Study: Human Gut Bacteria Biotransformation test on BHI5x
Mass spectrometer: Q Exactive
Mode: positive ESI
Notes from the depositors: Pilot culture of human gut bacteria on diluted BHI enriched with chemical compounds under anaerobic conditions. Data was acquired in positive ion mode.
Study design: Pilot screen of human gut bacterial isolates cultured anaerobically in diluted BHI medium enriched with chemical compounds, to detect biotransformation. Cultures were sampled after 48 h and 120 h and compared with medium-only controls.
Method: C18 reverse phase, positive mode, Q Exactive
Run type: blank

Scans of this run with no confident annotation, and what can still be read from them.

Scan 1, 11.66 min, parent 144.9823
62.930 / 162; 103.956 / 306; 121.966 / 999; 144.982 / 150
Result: Reads as inorganic or metal-containing ion. (p = 0.80)

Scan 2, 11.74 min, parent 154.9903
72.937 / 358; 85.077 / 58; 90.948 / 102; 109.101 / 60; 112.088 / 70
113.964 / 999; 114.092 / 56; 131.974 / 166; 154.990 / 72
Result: Reads as inorganic or metal-containing ion. (p = 0.80)

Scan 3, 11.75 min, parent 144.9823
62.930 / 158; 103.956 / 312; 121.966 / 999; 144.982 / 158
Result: Reads as inorganic or metal-containing ion. (p = 0.80)

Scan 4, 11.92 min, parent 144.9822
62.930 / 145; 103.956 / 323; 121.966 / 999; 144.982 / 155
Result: Reads as inorganic or metal-containing ion. (p = 0.80)

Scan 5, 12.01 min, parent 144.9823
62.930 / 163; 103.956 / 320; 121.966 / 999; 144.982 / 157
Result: Reads as inorganic or metal-containing ion. (p = 0.80)

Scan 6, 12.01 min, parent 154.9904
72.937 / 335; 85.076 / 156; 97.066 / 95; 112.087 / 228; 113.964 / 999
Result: Formula: undetermined. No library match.

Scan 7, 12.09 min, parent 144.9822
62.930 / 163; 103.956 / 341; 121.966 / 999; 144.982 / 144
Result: Reads as inorganic or metal-containing ion. (p = 0.80)

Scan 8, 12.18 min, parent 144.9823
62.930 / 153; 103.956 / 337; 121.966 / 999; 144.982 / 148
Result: Reads as inorganic or metal-containing ion. (p = 0.80)

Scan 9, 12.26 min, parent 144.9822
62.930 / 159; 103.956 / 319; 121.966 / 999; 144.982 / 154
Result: Reads as inorganic or metal-containing ion. (p = 0.80)

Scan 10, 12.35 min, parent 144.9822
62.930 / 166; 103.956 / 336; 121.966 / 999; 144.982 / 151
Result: Reads as inorganic or metal-containing ion. (p = 0.80)

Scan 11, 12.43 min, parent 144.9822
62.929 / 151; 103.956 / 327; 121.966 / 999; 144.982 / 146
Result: Reads as inorganic or metal-containing ion. (p = 0.80)

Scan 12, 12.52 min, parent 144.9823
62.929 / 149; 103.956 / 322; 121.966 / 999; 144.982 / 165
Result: Reads as inorganic or metal-containing ion. (p = 0.80)

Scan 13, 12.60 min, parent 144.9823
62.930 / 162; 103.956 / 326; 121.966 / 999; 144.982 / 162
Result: Reads as inorganic or metal-containing ion. (p = 0.80)

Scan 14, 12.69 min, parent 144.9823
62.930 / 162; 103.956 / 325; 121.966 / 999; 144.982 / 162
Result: Reads as inorganic or metal-containing ion. (p = 0.80)

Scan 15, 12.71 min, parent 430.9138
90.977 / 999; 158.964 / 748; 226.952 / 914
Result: Reads as salt cluster ion (C6H6O12Na7+). (p = 0.84)
